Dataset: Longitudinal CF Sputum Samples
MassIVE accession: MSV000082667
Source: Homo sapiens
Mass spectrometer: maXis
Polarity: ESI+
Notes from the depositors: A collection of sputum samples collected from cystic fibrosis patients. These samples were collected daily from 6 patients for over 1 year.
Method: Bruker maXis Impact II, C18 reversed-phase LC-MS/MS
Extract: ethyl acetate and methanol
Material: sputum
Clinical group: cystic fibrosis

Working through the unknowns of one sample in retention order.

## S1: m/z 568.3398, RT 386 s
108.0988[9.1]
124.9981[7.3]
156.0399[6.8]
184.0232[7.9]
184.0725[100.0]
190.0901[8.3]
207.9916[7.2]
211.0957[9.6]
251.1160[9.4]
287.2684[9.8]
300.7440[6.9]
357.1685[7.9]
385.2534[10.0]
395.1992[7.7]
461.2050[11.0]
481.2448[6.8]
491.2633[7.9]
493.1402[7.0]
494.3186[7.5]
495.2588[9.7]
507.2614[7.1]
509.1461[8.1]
Tentatively the lipid LPC 22:6 (C30H50NO7P, [M+H]+). Confidence 0.58.
Peak assignments: 124.9981 C2H6O4P+; 211.0957 C11H15O4+

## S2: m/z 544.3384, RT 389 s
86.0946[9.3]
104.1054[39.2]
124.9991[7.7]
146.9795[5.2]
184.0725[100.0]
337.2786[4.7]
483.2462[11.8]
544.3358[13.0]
Probably LPC 20:4, C28H50NO7P, as [M+H]+. Confidence 0.87.
Peak assignments: 104.1054 C5H14NO+; 124.9991 C2H6O4P+; 544.3358 C28H51NO7P+ precursor

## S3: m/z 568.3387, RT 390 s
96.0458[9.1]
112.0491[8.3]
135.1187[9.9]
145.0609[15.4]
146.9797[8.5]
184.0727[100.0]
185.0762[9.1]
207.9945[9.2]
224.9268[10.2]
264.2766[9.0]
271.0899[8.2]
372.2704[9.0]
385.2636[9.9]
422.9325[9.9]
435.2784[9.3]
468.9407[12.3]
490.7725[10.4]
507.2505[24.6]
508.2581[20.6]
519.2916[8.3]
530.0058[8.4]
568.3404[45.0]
Tentatively the lipid LPC 22:6 (C30H50NO7P, [M+H]+). Confidence 0.58.

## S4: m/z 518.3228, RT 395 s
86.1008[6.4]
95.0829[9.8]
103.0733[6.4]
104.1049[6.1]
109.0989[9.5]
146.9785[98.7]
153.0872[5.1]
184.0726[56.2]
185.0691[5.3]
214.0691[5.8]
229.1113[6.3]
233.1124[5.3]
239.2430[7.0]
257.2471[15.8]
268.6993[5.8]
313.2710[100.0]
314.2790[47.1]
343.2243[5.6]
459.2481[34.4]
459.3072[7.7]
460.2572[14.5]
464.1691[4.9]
Tentatively the lipid LPC 16:0 (C24H50NO7P, [M+Na]+). Confidence 0.67.
Peak assignments: 153.0872 C7H14NaO2+; 257.2471 C16H33O2+; 313.2710 C19H37O3+; 343.2243 C22H31O3+

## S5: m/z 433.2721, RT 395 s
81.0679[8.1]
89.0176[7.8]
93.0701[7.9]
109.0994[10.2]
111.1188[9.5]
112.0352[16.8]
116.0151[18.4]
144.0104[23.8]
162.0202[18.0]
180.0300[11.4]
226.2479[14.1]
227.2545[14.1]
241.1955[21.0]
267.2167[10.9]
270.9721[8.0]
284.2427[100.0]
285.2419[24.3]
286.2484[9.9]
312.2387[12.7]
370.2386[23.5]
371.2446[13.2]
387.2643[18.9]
Ion formula probably C21H41N2O5S+. Confidence 0.68.
Peak assignments: 93.0701 C7H9+; 109.0994 C8H13+; 116.0151 C4H6NOS+; 144.0104 C5H6NO2S+; 162.0202 C5H8NO3S+; 241.1955 C15H29S+; 285.2419 C17H33O3+; 370.2386 C20H36NO3S+ (CH5NO2 lost); 387.2643 C20H39N2O3S+ (CH2O2 lost)

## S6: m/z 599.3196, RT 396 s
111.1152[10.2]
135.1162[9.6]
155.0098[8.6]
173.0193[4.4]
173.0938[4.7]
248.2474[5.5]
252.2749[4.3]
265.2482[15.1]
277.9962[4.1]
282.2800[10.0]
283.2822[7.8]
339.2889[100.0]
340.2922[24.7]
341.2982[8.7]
Tentatively the lipid LPI 18:1 (C27H51O12P, [M+H]+). A better scan would help confirm this. Confidence 0.69.
Peak assignments: 111.1152 C8H15+; 135.1162 C10H15+; 155.0098 C3H8O5P+; 173.0193 C3H10O6P+; 339.2889 C21H39O3+

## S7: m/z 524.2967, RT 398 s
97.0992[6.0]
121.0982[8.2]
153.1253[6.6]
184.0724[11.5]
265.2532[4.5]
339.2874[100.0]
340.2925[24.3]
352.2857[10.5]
C24H47NO9P+; most likely C24H46NO9P as [M+H]+. No structure assigned. Class: Glycerophospholipids. A better scan would help confirm this. Confidence 0.83.
Peak assignments: 339.2874 C21H39O3+

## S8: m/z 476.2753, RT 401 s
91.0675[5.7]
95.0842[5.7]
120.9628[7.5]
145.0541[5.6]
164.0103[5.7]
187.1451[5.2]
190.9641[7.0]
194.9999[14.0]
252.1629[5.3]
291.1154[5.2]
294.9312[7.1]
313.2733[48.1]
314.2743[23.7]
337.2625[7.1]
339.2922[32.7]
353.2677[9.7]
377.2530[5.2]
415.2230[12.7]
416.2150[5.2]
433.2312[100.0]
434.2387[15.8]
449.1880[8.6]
Probably LPE 16:0, C21H44NO7P, as [M+Na]+. Confidence 0.75.
Peak assignments: 95.0842 C7H11+; 313.2733 C19H37O3+; 416.2150 C18H36NNaO6P+ (C3H8O lost); 433.2312 C19H39NaO7P+ (C2H5N lost)
